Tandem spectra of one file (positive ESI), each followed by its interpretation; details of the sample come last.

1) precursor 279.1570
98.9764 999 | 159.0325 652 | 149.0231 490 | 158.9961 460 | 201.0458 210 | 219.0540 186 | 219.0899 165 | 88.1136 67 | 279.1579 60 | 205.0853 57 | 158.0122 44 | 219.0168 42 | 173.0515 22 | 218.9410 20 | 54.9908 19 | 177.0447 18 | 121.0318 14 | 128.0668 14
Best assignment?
Reads as calcium adduct ion (CaC10H27N2O4+). RT 679 s.

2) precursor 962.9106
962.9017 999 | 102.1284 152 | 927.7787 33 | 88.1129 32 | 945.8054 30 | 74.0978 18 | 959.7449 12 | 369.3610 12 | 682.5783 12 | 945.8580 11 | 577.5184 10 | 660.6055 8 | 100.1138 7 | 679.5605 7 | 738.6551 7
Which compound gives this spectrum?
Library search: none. Formula: undetermined. Low-mass fragments fit 102.1284 C6H16N+, 88.1129 C5H14N+. RT 648 s.

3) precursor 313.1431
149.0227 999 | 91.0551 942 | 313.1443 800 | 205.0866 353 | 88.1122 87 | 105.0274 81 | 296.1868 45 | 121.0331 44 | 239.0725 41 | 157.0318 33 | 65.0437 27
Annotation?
Likely Benzyl butyl phthalate, CCCCOC(=O)c1ccccc1C(=O)OCc1ccccc1 or a close isomer (C19H20O4, [M+H]+). Likely class: Benzene and substituted derivatives. RT 669 s.
Ranked candidates for C19H20O4 [M+H]+: 0.45 Benzyl butyl phthalate, CCCCOC(=O)c1ccccc1C(=O)OCc1ccccc1 | 0.55 something else
Peak assignments: 91.0551: C7H7+ | 149.0227: C8H5O3+ (loss of C11H16O) | 205.0866: C12H13O3+ (loss of C7H8O) | 313.1443: C19H21O4+ (precursor)

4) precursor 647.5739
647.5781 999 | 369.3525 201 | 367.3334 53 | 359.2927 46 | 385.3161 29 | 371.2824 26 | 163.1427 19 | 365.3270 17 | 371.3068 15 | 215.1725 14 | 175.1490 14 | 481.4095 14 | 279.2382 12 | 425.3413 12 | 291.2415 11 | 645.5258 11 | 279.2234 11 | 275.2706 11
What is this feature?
Ion C45H75O2+, likely [M+H]+ of C45H74O2; structure open. RT 629 s.
Peak assignments: 175.1490: C13H19+ | 369.3525: C27H45+ | 425.3413: C29H45O2+ | 647.5781: C45H75O2+ (precursor)

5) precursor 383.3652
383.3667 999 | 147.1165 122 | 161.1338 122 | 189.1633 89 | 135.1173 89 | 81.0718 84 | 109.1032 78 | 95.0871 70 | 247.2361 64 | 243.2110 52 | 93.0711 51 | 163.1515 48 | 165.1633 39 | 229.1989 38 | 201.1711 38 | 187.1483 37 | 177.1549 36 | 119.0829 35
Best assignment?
Tentative composition C28H47+. RT 649 s.

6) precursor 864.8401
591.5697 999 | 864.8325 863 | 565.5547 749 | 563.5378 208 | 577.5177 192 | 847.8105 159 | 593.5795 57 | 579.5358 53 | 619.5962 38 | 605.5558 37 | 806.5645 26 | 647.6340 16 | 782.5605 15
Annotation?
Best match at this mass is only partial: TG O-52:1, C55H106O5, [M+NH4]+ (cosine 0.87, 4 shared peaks). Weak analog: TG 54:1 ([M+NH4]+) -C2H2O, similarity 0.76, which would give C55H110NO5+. Formula: undetermined. RT 670 s.

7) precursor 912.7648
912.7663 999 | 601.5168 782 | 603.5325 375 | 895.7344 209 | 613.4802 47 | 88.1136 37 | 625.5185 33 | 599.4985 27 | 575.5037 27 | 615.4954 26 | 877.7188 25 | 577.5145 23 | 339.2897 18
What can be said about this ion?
Tentative composition C57H102NO7+. RT 587 s.
Peak assignments: 601.5168: C39H69O4+ | 603.5325: C39H71O4+ | 625.5185: C41H69O4+ | 912.7663: C57H102NO7+ (precursor)

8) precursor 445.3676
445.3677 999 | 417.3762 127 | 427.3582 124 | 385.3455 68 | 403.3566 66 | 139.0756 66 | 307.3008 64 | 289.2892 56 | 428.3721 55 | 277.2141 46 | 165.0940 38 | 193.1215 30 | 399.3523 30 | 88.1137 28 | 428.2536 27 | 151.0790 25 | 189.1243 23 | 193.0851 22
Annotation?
Tentative composition C29H49O3+. RT 677 s.

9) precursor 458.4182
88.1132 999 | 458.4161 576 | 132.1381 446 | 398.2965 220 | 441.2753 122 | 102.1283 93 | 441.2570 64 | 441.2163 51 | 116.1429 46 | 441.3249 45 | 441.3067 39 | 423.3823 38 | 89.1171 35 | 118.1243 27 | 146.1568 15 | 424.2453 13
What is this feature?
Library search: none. Formula: undetermined. Low-mass fragments fit 132.1381 C7H18NO+, 102.1283 C6H16N+. RT 704 s.

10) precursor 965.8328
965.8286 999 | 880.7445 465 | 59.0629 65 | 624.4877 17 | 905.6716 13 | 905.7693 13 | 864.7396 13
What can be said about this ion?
Tentative composition C61H109N2O6+. Another ion of the same compound would help confirm this. RT 620 s.

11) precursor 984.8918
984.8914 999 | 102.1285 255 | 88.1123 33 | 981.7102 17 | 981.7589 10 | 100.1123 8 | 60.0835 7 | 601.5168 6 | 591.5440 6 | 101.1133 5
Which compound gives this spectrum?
Tentative composition C63H118NO6+. RT 628 s.

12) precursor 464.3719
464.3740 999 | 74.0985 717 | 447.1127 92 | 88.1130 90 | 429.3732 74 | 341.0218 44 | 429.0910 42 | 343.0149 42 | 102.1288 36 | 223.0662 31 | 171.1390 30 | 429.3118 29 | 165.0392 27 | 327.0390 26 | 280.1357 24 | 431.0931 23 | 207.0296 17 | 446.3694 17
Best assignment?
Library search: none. Formula: undetermined. Low-mass fragments fit 102.1288 C6H16N+, 88.1130 C5H14N+. RT 687 s.

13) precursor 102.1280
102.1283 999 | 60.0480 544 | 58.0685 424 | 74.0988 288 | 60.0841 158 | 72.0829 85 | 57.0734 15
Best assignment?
Tentative composition C6H16N+. Some main peaks are unassigned, so the spectrum may be mixed. RT 682 s.

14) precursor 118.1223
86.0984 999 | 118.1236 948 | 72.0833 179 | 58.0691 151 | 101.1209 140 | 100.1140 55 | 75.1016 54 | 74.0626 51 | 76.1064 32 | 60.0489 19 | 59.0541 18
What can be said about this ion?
Tentative composition C6H16NO+. The call may need more than this one scan. RT 692 s.

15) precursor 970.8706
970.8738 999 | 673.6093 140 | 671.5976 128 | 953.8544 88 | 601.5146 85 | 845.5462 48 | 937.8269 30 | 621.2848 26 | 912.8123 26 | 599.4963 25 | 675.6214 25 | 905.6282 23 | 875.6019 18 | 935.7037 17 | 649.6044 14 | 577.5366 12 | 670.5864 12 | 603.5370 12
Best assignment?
Tentative composition C62H114NO6+. What was isolated is the M+2 isotope of that ion. RT 662 s.

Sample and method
Study design: Mice fed a 5% ethanol diet for 10 days were injected with adenovirus expressing shRNA against Bmal1 or a control shRNA (Lacz) to test how Bmal1 knockdown affects liver metabolism. Liver tissue from each group was pooled. Pooled plasma, lipid standards and pooled experiment samples served as QC and standards.
Sample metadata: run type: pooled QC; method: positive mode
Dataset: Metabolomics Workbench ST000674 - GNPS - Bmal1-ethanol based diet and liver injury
